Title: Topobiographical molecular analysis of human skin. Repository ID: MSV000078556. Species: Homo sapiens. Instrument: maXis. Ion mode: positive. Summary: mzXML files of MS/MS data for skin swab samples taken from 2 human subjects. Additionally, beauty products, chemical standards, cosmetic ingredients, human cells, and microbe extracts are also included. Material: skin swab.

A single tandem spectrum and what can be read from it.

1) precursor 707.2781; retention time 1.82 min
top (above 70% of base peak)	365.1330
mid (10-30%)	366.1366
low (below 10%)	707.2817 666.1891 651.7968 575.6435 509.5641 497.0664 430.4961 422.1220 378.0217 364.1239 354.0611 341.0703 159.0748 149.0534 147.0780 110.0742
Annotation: [2M+Na]+ of C20H22O5; a weak lead is Di(propylene glycol) dibenzoate, CC(COCC(C)OC(=O)c1ccccc1)OC(=O)c1ccccc1 or something close to it. Another ion of the same compound would help confirm this.
